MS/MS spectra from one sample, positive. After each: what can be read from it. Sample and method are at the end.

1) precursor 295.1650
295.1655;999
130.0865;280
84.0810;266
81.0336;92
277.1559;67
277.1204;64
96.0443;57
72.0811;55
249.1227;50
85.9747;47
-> Tentative composition C15H23N2O4+. Likely class: Carboxylic acids and derivatives. Confidence 0.84. Retention 0.6 min.
Annotated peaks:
  295.1655 C15H23N2O4+ precursor
  277.1559 C15H21N2O3+ (H2O lost)
  130.0865 C6H12NO2+ (C9H11NO2 lost)
  96.0443 C5H6NO+ (C10H17NO3 lost)
  84.0810 C5H10N+
  81.0336 C5H5O+
  72.0811 C4H10N+
Chance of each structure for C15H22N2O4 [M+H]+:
  CC(CCc1ccco1)NC(=O)N1CCCCC1C(=O)O 0.11
  CC(CCc1ccco1)NC(=O)N1CCCC1(C)C(=O)O 0.04
  other 0.85

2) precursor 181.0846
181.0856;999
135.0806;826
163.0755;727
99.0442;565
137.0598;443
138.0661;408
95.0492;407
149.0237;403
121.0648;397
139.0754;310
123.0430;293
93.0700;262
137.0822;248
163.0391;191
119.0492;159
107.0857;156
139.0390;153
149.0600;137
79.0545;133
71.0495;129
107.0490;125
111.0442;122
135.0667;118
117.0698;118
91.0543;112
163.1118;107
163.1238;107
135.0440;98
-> Precursor loses C2H6O to 135.0440. Low-mass fragments fit 139.0390 C7H7O3+, 138.0661 C6H8N3O+, 137.0822 C6H9N4+, 135.0806 C9H11O+, 135.0667 C6H7N4+, 121.0648 C8H9O+, 117.0698 C9H9+, 111.0442 C6H7O2+, 107.0857 C8H11+, 107.0490 C7H7O+, 99.0442 C5H7O2+, 95.0492 C6H7O+, 93.0700 C7H9+, 91.0543 C7H7+, 79.0545 C6H7+, 71.0495 C4H7O+. Retention 0.7 min.

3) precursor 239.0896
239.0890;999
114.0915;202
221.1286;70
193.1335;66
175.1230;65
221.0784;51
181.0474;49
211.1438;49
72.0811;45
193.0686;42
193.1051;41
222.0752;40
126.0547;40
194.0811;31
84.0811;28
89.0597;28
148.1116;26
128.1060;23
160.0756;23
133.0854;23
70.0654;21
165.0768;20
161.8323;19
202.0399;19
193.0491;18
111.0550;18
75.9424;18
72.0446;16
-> Precursor loses H2O to 221.0784. Low-mass fragments fit 111.0550 C5H7N2O+, 89.0597 C4H9O2+, 84.0811 C5H10N+, 72.0811 C4H10N+, 72.0446 C3H6NO+, 70.0654 C4H8N+. Retention 0.6 min.

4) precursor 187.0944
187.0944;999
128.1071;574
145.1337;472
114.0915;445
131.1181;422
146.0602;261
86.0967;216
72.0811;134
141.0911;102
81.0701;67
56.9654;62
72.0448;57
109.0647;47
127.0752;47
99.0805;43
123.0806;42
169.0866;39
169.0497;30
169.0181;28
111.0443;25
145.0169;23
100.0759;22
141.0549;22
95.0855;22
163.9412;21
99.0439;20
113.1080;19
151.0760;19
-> Low-mass fragments fit 127.0752 C7H11O2+, 114.0915 C6H12NO+. Retention 0.6 min.

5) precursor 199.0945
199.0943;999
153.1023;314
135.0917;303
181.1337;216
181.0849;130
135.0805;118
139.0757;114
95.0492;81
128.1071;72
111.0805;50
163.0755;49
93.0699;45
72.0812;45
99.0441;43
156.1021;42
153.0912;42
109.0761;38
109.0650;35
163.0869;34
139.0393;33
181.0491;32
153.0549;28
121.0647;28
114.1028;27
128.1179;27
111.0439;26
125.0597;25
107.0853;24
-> Composition C8H16NaO4+; not identified further. Another ion of the same compound would help confirm this. Retention 0.5 min.

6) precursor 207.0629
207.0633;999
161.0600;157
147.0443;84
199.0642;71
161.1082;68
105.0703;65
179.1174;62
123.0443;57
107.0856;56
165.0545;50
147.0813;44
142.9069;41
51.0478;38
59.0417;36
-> Composition C9H12NaO4+; not identified further. Another ion of the same compound would help confirm this. Retention 0.8 min.

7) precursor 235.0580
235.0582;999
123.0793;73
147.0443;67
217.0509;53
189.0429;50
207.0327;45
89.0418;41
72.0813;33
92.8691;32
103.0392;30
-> Composition C10H12NaO5+; not identified further. Another ion of the same compound would help confirm this. Retention 0.7 min.

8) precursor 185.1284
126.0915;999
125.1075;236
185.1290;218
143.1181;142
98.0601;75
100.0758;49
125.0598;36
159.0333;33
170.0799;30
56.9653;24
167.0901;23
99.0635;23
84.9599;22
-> Likely N-[3-(2-oxopyrrolidin-1-yl)propyl]acetamide, CC(=O)NCCCN1CCCC1=O (C9H16N2O2, [M+H]+). Likely class: Pyrrolidines. Confidence 0.75. Retention 0.7 min.
Annotated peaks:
  185.1290 C9H17N2O2+ precursor
  143.1181 C7H15N2O+ (C2H2O lost)
  126.0915 C7H12NO+ from *CCCN1CCCC1=O
  125.1075 C7H13N2+ (C2H4O2 lost)
  100.0758 C5H10NO+ (C4H7NO lost)
  98.0601 C5H8NO+ (C4H9NO lost)
Chance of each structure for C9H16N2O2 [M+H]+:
  N-[3-(2-oxopyrrolidin-1-yl)propyl]acetamide, CC(=O)NCCCN1CCCC1=O 0.75
  other 0.25

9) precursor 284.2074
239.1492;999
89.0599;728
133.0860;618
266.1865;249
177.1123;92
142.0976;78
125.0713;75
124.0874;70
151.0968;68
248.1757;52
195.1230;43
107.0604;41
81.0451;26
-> Tentative composition C12H30NO6+. Confidence 0.65. Retention 0.7 min.
Annotated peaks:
  239.1492 C10H23O6+ (C2H7N lost)
  195.1230 C8H19O5+ (C4H11NO lost)
  151.0968 C6H15O4+ (C6H15NO2 lost)
  133.0860 C6H13O3+ (C6H17NO3 lost)
  89.0599 C4H9O2+ (C8H21NO4 lost)

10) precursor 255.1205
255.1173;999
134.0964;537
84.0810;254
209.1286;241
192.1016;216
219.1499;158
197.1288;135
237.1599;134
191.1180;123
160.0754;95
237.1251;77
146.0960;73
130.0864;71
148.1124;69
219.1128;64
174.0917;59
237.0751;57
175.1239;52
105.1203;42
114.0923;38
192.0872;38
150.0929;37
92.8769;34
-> Low-mass fragments fit 148.1124 C10H14N+, 134.0964 C9H12N+, 130.0864 C6H12NO2+, 84.0810 C5H10N+. Possible markers: 84.0810 (lysine or pipecolate immonium). Retention 0.7 min.

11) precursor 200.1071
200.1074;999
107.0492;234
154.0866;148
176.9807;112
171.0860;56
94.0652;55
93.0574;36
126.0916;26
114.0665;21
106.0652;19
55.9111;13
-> Ion C13H14NO+, likely [M+H]+ of C13H13NO; structure open. Retention 0.8 min.

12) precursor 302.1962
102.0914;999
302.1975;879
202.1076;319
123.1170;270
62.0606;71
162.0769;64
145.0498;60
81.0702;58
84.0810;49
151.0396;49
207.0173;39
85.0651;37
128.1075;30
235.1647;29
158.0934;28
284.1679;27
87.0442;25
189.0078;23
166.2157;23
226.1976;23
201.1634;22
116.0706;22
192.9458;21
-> Tentatively CC1(C)CC(OC(=O)CCC(=O)O)CC(C)(C)N1CCO or a related isomer (C15H27NO5, [M+H]+). Confidence 0.50. Retention 0.5 min.
Annotated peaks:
  302.1975 C15H28NO5+ precursor
  202.1076 C9H16NO4+ (C6H12O lost)
  162.0769 C6H12NO4+ (C9H16O lost)
  151.0396 C8H7O3+ (C7H21NO2 lost)
  145.0498 C6H9O4+ (C9H19NO lost)
  123.1170 C9H15+ (C6H13NO5 lost)
  102.0914 C5H12NO+
  84.0810 C5H10N+
  81.0702 C6H9+
  62.0606 C2H8NO+
Chance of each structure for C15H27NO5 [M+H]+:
  CC1(C)CC(O)CC(C)(C)N1CCOC(=O)CCC(=O)O 0.30
  CC1(C)CC(OC(=O)CCC(=O)O)CC(C)(C)N1CCO 0.30
  other 0.40

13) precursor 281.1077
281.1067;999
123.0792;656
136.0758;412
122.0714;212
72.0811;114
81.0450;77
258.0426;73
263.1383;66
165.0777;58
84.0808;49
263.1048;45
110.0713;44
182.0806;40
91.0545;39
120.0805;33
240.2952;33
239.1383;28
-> [M+H]+ of C12H16N4O2S; best candidate, uncertain: Cc1ncc(Cn2c(C)c(CCO)sc2=O)c(N)n1. Confidence 0.51. Retention 0.6 min.
Annotated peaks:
  281.1067 C12H17N4O2S+ precursor
  165.0777 C7H9N4O+ (C5H8OS lost)
  136.0758 C8H10NO+ (C4H7N3OS lost)
  123.0792 C6H9N3+•
  122.0714 C6H8N3+ (C6H9NO2S lost)
  120.0805 C8H10N+ (C4H7N3O2S lost)
  110.0713 C5H8N3+ (C7H9NO2S lost)
  91.0545 C7H7+ (C5H10N4O2S lost)
  84.0808 C5H10N+ (C7H7N3O2S lost)
  81.0450 C4H5N2+
  72.0811 C4H10N+
Chance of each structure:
  Cc1ncc(Cn2c(C)c(CCO)sc2=O)c(N)n1 as [M+H]+ 0.51
  Cc1ncc(C[n+]2csc(CCOO)c2C)c(N)n1 as [M]+ 0.06
  CC1=C(CCO)S(=O)C=[N+]1Cc1cnc(C)nc1N as [M]+ 0.04
  Cc1ncc(C[n+]2csc(C(O)CO)c2C)c(N)n1 as [M]+ 0.03
  other 0.36

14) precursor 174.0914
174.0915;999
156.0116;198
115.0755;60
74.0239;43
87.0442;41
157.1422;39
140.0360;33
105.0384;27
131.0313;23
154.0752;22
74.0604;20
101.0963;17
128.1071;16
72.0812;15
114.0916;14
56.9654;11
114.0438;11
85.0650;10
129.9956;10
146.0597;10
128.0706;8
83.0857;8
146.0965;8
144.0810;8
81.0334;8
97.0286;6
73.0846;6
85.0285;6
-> Tentative composition C11H12NO+. The call may need more than this one scan. Retention 0.6 min.

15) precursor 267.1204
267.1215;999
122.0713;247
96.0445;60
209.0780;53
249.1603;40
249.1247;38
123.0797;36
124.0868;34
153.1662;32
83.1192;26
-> Tentative composition C12H20NaO5+. This scan alone may not settle the call. Confidence 0.69. Retention 0.7 min.
Annotated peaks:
  267.1215 C12H20NaO5+ precursor
  209.0780 C9H14NaO4+ (C3H6O lost)
  123.0797 C8H11O+ (C4H9NaO4 lost)

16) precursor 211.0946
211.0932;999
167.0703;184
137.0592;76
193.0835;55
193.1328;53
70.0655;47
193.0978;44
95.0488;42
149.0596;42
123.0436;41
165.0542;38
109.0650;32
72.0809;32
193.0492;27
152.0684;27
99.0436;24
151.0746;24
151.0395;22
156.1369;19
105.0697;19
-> Precursor loses H2O to 193.0835, C2H4O2 to 151.0746. Low-mass fragments fit 105.0697 C8H9+, 95.0488 C6H7O+, 72.0809 C4H10N+, 70.0655 C4H8N+. Possible markers: 70.0655 (proline immonium). Retention 0.6 min.

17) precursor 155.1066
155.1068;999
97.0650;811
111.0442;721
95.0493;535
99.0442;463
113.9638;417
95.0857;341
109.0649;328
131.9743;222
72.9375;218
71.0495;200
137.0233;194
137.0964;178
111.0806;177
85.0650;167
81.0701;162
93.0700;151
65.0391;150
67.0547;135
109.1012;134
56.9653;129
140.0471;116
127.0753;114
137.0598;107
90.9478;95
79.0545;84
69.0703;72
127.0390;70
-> Ion C9H15O2+, likely [M+H]+ of C9H14O2; structure open. Confidence 0.85. Retention 0.8 min.
Annotated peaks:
  155.1068 C9H15O2+ precursor
  137.0964 C9H13O+ (H2O lost)
  127.0753 C7H11O2+ (C2H4 lost)
  111.0806 C7H11O+ (C2H4O lost)
  111.0442 C6H7O2+ (C3H8 lost)
  109.1012 C8H13+ (CH2O2 lost)
  109.0649 C7H9O+ (C2H6O lost)
  99.0442 C5H7O2+ (C4H8 lost)
  97.0650 C6H9O+ (C3H6O lost)
  95.0857 C7H11+ (C2H4O2 lost)
  95.0493 C6H7O+ (C3H8O lost)
  93.0700 C7H9+ (C2H6O2 lost)
  85.0650 C5H9O+ (C4H6O lost)
  81.0701 C6H9+ (C3H6O2 lost)
  79.0545 C6H7+ (C3H8O2 lost)
  71.0495 C4H7O+ (C5H8O lost)
  69.0703 C5H9+ (C4H6O2 lost)
  67.0547 C5H7+ (C4H8O2 lost)
  65.0391 C5H5+ (C4H10O2 lost)

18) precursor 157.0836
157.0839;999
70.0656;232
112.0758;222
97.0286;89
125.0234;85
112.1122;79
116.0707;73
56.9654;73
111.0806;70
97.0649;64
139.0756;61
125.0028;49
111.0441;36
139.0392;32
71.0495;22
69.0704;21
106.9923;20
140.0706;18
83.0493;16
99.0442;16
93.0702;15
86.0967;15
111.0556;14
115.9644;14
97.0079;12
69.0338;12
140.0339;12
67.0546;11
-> Low-mass fragments fit 116.0707 C5H10NO2+, 112.0758 C6H10NO+, 111.0556 C5H7N2O+, 111.0441 C6H7O2+, 99.0442 C5H7O2+, 97.0286 C5H5O2+, 83.0493 C5H7O+. Retention 0.5 min.

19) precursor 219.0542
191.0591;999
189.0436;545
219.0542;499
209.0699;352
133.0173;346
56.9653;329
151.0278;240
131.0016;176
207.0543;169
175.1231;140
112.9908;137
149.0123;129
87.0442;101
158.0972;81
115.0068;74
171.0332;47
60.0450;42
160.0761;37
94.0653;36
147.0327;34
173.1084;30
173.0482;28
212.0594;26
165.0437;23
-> Likely calcium adduct ion: CaC7H15O5+. Confidence 0.96. Retention 0.6 min.

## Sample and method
Sample origin: Homo sapiens
MS platform: Q Exactive
Extract: ethanol-water (9:1)
Time: day 10
Material: feces swab
Method: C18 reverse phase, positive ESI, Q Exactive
Clinical group: Staphylococcus aureus device infection
Treatment: bacteriophage therapy with antibiotics
Data set: Bacteriophage
Tags: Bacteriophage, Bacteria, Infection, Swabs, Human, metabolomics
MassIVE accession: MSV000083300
